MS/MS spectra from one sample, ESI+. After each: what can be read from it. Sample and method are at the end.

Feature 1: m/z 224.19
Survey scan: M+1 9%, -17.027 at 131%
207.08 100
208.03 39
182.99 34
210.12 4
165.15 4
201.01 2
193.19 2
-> Best ion formula, uncertain: C10H26NO4+. This ion alone may not settle the call. Elutes at 27.2 min. Energy setting: 35.

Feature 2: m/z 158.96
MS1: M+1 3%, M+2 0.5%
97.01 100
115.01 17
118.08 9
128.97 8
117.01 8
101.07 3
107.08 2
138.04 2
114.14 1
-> Reads as inorganic or metal-containing ion. This scan alone may not settle the call. Elutes at 27.2 min. Energy setting: 35.

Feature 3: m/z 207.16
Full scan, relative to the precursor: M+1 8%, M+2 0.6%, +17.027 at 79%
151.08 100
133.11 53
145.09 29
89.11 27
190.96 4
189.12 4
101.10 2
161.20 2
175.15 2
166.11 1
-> Best ion formula, uncertain: C10H23O4+. This scan alone may not settle the call. Elutes at 27.2 min. Energy setting: 35.

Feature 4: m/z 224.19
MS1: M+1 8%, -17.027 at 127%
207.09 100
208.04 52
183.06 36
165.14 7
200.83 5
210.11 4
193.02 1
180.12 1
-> Best ion formula, uncertain: C10H26NO4+. This ion alone may not settle the call. Elutes at 27.2 min. Energy setting: 35.

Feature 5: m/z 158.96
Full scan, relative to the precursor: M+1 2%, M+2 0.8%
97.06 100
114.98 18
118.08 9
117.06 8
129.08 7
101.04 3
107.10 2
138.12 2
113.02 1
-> Reads as inorganic or metal-containing ion. This scan alone may not settle the call. Elutes at 27.3 min. Energy setting: 35.

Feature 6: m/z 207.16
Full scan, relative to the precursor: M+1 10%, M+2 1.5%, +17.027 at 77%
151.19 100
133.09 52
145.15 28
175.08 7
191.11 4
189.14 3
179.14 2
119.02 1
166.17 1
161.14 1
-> Best ion formula, uncertain: C10H23O4+. This scan alone may not settle the call. Elutes at 27.3 min. Energy setting: 35.

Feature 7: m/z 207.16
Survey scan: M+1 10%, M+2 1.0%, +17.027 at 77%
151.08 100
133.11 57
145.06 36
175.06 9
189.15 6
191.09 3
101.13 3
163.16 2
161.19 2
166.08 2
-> Best ion formula, uncertain: C10H23O4+. This scan alone may not settle the call. Elutes at 27.3 min. Energy setting: 35.

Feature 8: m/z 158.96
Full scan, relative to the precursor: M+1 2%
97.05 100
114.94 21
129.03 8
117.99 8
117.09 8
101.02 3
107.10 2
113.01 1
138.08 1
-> Reads as inorganic or metal-containing ion. This scan alone may not settle the call. Elutes at 27.3 min. Energy setting: 35.

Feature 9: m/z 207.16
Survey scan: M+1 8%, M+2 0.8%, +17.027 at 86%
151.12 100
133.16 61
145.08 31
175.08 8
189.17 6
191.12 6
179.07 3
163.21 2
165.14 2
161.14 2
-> Best ion formula, uncertain: C10H23O4+. This scan alone may not settle the call. Elutes at 27.4 min. Energy setting: 35.

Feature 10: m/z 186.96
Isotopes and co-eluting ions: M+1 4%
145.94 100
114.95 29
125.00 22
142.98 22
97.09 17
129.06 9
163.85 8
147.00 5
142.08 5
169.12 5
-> Reads as inorganic or metal-containing ion. This scan alone may not settle the call. Elutes at 27.5 min. Energy setting: 35.

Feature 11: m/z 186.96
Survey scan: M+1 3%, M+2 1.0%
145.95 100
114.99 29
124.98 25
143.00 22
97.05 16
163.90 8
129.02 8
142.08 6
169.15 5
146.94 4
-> Reads as inorganic or metal-containing ion. This scan alone may not settle the call. Elutes at 27.5 min. Energy setting: 35.

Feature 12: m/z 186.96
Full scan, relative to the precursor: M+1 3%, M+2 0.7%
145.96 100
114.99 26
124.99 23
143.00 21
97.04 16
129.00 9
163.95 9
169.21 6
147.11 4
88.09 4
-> Reads as inorganic or metal-containing ion. This scan alone may not settle the call. Elutes at 27.6 min. Energy setting: 35.

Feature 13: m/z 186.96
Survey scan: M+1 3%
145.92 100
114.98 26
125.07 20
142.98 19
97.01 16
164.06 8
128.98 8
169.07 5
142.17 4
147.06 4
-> Reads as inorganic or metal-containing ion. This scan alone may not settle the call. Elutes at 27.6 min. Energy setting: 35.

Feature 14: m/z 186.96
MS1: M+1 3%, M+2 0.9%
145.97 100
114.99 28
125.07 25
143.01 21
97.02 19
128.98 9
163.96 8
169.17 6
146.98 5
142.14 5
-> Reads as inorganic or metal-containing ion. This scan alone may not settle the call. Elutes at 27.7 min. Energy setting: 35.

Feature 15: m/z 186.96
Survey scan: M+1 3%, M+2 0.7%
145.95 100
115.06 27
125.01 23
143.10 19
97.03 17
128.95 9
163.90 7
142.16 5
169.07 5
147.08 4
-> Reads as inorganic or metal-containing ion. This scan alone may not settle the call. Elutes at 27.7 min. Energy setting: 35.

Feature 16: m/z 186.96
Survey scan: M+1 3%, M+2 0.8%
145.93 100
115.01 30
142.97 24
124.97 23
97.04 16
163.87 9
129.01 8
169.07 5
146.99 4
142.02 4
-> Reads as inorganic or metal-containing ion. This scan alone may not settle the call. Elutes at 27.8 min. Energy setting: 35.

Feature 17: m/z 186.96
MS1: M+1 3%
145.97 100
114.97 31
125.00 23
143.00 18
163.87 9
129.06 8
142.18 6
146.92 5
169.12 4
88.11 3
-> Reads as inorganic or metal-containing ion. This scan alone may not settle the call. Elutes at 27.8 min. Energy setting: 35.

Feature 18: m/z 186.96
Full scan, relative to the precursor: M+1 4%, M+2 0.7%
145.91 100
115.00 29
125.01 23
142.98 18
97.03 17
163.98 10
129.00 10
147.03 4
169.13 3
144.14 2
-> Reads as inorganic or metal-containing ion. This scan alone may not settle the call. Elutes at 27.9 min. Energy setting: 35.

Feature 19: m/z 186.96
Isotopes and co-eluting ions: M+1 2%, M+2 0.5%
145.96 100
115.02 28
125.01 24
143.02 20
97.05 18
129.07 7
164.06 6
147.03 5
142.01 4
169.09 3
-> Reads as inorganic or metal-containing ion. This scan alone may not settle the call. Elutes at 27.9 min. Energy setting: 35.

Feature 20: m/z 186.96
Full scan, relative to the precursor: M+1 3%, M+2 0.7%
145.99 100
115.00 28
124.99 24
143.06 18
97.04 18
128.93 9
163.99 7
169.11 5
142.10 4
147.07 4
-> Reads as inorganic or metal-containing ion. This scan alone may not settle the call. Elutes at 27.9 min. Energy setting: 35.

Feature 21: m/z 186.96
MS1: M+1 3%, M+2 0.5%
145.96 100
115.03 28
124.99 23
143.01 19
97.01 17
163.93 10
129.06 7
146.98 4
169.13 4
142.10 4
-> Reads as inorganic or metal-containing ion. This scan alone may not settle the call. Elutes at 28.0 min. Energy setting: 35.

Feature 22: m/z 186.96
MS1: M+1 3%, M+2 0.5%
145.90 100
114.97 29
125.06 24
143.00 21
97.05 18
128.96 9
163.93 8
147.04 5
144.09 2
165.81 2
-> Reads as inorganic or metal-containing ion. This scan alone may not settle the call. Elutes at 28.1 min. Energy setting: 35.

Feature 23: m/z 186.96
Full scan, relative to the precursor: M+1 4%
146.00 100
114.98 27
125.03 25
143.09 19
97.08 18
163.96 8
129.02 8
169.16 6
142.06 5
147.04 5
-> Reads as inorganic or metal-containing ion. This scan alone may not settle the call. Elutes at 28.1 min. Energy setting: 35.

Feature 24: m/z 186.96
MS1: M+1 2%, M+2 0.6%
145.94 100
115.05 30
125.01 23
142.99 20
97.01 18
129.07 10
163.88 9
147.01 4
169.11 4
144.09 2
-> Reads as inorganic or metal-containing ion. This scan alone may not settle the call. Elutes at 28.2 min. Energy setting: 35.

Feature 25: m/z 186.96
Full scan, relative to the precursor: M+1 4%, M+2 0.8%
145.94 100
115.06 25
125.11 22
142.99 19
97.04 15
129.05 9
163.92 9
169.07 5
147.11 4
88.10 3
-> Reads as inorganic or metal-containing ion. This scan alone may not settle the call. Elutes at 28.2 min. Energy setting: 35.

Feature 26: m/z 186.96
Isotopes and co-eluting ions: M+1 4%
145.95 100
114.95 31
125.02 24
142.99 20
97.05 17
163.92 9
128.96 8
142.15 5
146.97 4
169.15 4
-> Reads as inorganic or metal-containing ion. This scan alone may not settle the call. Elutes at 28.3 min. Energy setting: 35.

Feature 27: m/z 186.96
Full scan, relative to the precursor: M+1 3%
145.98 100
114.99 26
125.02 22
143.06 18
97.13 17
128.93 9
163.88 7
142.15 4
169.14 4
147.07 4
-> Reads as inorganic or metal-containing ion. This scan alone may not settle the call. Elutes at 28.4 min. Energy setting: 35.

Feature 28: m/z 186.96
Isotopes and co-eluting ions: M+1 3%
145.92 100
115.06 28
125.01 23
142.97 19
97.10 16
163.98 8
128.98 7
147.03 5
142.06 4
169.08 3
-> Reads as inorganic or metal-containing ion. This scan alone may not settle the call. Elutes at 28.4 min. Energy setting: 35.

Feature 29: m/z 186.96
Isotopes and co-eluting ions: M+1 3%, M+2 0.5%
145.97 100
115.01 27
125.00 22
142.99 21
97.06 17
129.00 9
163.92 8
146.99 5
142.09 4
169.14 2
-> Reads as inorganic or metal-containing ion. This scan alone may not settle the call. Elutes at 28.5 min. Energy setting: 35.

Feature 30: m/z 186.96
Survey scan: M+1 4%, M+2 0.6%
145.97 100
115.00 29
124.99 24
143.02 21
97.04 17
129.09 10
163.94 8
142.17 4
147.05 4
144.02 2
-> Reads as inorganic or metal-containing ion. This scan alone may not settle the call. Elutes at 28.6 min. Energy setting: 35.

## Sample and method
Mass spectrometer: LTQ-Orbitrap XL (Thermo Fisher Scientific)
Sample: blank injection
Title: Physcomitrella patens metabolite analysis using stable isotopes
